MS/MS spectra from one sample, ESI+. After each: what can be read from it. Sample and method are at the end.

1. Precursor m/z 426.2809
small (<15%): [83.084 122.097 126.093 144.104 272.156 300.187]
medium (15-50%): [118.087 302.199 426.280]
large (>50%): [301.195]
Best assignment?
By mass alone: 126.093 C7H12NO+, 118.087 C5H12NO2+. No formula scored well. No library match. Retention time: 4.4 min.

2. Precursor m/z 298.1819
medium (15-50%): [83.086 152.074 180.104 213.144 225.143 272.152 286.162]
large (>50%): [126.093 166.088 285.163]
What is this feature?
By mass alone: 126.093 C7H12NO+, 83.086 C6H11+. No formula scored well. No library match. Retention time: 4.2 min.

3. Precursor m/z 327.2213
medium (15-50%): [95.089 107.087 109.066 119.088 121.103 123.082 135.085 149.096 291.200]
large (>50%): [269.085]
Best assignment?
Losses from the precursor: 2 H2O to 291.200. By mass alone: 121.103 C9H13+, 107.087 C8H11+. No formula scored well. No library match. Retention time: 4.1 min.

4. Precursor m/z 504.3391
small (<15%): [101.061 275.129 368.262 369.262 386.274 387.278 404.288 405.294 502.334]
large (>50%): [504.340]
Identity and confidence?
Candidate ion formulas, none certain: C26H51NO6P+ (score 0.10, explains 92%). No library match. Retention time: 4.8 min.

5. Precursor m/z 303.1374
medium (15-50%): [212.109 [C14H14NO+] 215.083 [C12H11N2O2+] 215.119 [C13H15N2O+] 228.093 229.099 [C13H13N2O2+] 258.133 285.126 [C16H17N2O3+]]
large (>50%): [229.135 [C14H17N2O+] 243.115 [C14H15N2O2+] 257.132]
Which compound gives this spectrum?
C16H19N2O4+; most likely C16H18N2O4 as [M+H]+. No structure assigned. Estimated probability 0.97. Retention time: 3.9 min.
Chance of each structure for C16H18N2O4 [M+H]+: C=CC1=C(C)C(=O)NC1=CC1=C(C)C(CCC(=O)O)C(=O)N1 (0.14); C=CC1=C(C)C(=CC2=C(C)C(CCC(=O)O)C(=O)N2)NC1=O (0.13); not listed (0.73)

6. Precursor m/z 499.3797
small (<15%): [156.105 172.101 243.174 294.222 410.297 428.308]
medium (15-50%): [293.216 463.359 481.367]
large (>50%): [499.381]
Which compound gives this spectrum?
Losses from the precursor: H2O to 481.367, 2 H2O to 463.359. No formula scored well. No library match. Retention time: 4.6 min.

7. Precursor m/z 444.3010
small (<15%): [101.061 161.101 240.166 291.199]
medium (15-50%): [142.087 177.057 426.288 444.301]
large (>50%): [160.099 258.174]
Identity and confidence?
Losses from the precursor: H2O to 426.288. No formula scored well. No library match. Retention time: 4.1 min.

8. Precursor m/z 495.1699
small (<15%): [251.073 [C16H11O3+] 381.115 414.147 425.133 441.139 459.150]
medium (15-50%): [395.131 413.145 424.131]
large (>50%): [423.127 [C27H19O5+]]
Identity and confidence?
Tentative composition C27H27O9+. Estimated probability 0.52. Retention time: 3.9 min.

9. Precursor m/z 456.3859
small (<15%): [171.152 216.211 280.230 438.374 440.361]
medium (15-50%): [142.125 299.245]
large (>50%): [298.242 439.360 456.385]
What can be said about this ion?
Losses from the precursor: NH3 to 439.360. By mass alone: 142.125 C8H16NO+. No formula scored well. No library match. Retention time: 4.6 min.

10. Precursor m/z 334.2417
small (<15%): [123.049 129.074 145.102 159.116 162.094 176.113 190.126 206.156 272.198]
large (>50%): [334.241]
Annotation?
The ion is C20H32NO3+. This scan alone may not settle the call. Retention time: 4.3 min.

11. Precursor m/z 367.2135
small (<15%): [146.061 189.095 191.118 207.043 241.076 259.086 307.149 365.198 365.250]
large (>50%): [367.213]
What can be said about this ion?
Tentative composition C18H32NaO6+. This scan alone may not settle the call. Retention time: 3.9 min.

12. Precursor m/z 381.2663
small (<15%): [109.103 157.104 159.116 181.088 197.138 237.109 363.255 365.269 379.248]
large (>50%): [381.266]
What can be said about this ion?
The ion is C22H37O5+. This scan alone may not settle the call. Retention time: 4.8 min.

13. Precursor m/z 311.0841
small (<15%): [92.051 [C6H6N+] 154.063 155.070 [C8H11O3+] 173.060 218.025 245.106 [C12H13N4O2+]]
medium (15-50%): [108.045 [C6H6NO+] 156.013 [C6H6NO2S+] 311.084 [precursor]]
large (>50%): [156.078]
What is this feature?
Tentatively Sulfadimethoxine, COc1cc(NS(=O)(=O)c2ccc(N)cc2)nc(OC)n1 (C12H14N4O4S, [M+H]+). This scan alone may not settle the call. Estimated probability 0.52. Retention time: 3.9 min.
Chance of each structure for C12H14N4O4S [M+H]+: Sulfadimethoxine, COc1cc(NS(=O)(=O)c2ccc(N)cc2)nc(OC)n1 (0.52); sulphamoprine, COc1cc(OC)nc(NS(=O)(=O)c2ccc(N)cc2)n1 (0.06); Sulfadoxine, COc1ncnc(NS(=O)(=O)c2ccc(N)cc2)c1OC (0.03); not listed (0.39)

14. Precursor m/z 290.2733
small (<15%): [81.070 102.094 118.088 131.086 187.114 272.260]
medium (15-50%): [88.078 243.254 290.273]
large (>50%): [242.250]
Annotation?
By mass alone: 118.088 C5H12NO2+, 88.078 C4H10NO+. No formula scored well. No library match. Retention time: 5.4 min.

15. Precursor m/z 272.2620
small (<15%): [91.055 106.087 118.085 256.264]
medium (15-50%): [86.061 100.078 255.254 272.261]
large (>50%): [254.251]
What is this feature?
Losses from the precursor: H2O to 254.251. By mass alone: 106.087 C4H12NO2+, 86.061 C4H8NO+. No formula scored well. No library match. Retention time: 5.4 min.

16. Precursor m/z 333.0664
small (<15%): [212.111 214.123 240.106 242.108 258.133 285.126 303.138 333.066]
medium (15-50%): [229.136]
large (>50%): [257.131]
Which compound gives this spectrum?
Likely metal adduct ion. Estimated probability 0.50. Retention time: 3.9 min.

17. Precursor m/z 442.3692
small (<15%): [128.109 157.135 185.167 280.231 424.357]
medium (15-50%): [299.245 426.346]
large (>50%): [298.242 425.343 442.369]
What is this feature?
Tentative composition C24H48N3O4+. This scan alone may not settle the call. Retention time: 4.5 min.

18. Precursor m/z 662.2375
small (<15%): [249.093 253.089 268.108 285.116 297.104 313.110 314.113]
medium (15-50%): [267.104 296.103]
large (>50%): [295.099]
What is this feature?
Candidate ion formulas, none certain: C39H36NO9+ (score 0.10, explains 100%). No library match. Retention time: 3.7 min.

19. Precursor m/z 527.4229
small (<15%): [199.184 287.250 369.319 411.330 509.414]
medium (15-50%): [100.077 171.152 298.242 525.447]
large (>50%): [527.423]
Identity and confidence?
Tentative composition C28H55N4O5+. This scan alone may not settle the call. Retention time: 4.4 min.

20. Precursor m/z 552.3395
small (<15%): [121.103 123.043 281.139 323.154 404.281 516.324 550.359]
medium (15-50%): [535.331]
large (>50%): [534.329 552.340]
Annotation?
Losses from the precursor: H2O to 534.329, 2 H2O to 516.324. No formula scored well. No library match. Retention time: 5.2 min.

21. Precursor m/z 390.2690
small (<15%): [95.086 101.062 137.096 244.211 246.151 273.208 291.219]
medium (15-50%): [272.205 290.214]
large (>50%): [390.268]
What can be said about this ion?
C23H36NO4+; most likely C23H35NO4 as [M+H]+. No structure assigned. Retention time: 4.5 min.

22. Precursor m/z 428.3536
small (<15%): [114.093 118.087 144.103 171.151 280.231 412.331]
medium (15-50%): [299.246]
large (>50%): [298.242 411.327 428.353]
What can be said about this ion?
Losses from the precursor: NH3 to 411.327. By mass alone: 171.151 C9H19N2O+, 118.087 C5H12NO2+. No formula scored well. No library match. Retention time: 4.3 min.

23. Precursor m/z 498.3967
small (<15%): [123.045 [C7H7O2+] 241.215 259.220 412.338]
medium (15-50%): [171.152 240.208 411.329 [C28H43O2+] 439.362 [C30H47O2+]]
large (>50%): [100.078 258.220 [C18H28N+]]
Best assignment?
Tentative composition C32H52NO3+. This scan alone may not settle the call. Estimated probability 0.69. Retention time: 5.2 min.
Chance of each structure for C32H51NO3 [M+H]+: C=C(C)C1CCC2(COC(C)=O)CCC3(C)C(CCC4C5(C)CCC(=NO)C(C)(C)C5CCC43C)C12 (0.27); C=C(C)C1CCC2(C=NO)CCC3(C)C(CCC4C5(C)CCC(OC(C)=O)C(C)(C)C5CCC43C)C12 (0.07); not listed (0.66)

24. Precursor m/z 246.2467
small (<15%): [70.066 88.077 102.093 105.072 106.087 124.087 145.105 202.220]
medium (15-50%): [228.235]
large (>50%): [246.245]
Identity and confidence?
Losses from the precursor: H2O to 228.235. By mass alone: 102.093 C5H12NO+, 88.077 C4H10NO+. No formula scored well. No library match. Retention time: 4.6 min.

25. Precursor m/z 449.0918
small (<15%): [110.073 156.076 375.089 [C22H15O6+] 386.080 405.089 447.244 447.289]
medium (15-50%): [385.075 [C23H13O6+] 404.090]
large (>50%): [403.085 [C23H15O7+]]
What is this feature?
C24H17O9+; most likely C24H16O9 as [M+H]+. No structure assigned. This scan alone may not settle the call. Estimated probability 0.83. Retention time: 4.1 min.

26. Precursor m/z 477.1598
small (<15%): [251.076 [C9H15O8+] 311.143 [C23H19O+] 395.127 [C26H19O4+] 396.138 414.150 441.141 459.143 [C27H23O7+]]
medium (15-50%): [413.147 424.130]
large (>50%): [423.127 [C27H19O5+]]
What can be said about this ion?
Tentative composition C27H25O8+. This scan alone may not settle the call. Estimated probability 0.72. Retention time: 3.9 min.

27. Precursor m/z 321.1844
small (<15%): [83.086 [C6H11+] 169.106 233.168]
medium (15-50%): [126.093 [C7H12NO+] 178.089 196.098 [C10H14NO3+]]
large (>50%): [108.081 [C7H10N+] 136.077 [C8H10NO+] 150.093 [C9H12NO+] 168.103 [C9H14NO2+]]
Which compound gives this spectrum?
C17H25N2O4+; most likely C17H24N2O4 as [M+H]+. No structure assigned. This scan alone may not settle the call. Estimated probability 0.75. Retention time: 4.0 min.

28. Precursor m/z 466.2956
small (<15%): [361.070 420.288 [C23H38N3O4+] 421.291 448.279 [C24H38N3O5+] 464.283]
medium (15-50%): [323.060 449.089]
large (>50%): [110.072 [C5H8N3+] 156.078 466.295 [precursor]]
Which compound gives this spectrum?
Tentative composition C24H40N3O6+. This scan alone may not settle the call. Estimated probability 0.68. Retention time: 3.9 min.

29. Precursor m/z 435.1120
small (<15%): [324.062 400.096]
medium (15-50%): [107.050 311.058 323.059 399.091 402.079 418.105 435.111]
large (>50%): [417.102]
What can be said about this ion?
C24H19O8+; most likely C24H18O8 as [M+H]+. No structure assigned. Retention time: 4.0 min.

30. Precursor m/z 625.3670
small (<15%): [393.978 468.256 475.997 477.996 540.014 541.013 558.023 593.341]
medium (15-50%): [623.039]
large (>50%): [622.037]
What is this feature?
Tentative composition C34H49N4O7+. This scan alone may not settle the call. Much of the strong signal is not assigned to this ion. Retention time: 4.2 min.

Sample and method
Sample origin: Ceratotherium simum simum
Instrument: maXis
Study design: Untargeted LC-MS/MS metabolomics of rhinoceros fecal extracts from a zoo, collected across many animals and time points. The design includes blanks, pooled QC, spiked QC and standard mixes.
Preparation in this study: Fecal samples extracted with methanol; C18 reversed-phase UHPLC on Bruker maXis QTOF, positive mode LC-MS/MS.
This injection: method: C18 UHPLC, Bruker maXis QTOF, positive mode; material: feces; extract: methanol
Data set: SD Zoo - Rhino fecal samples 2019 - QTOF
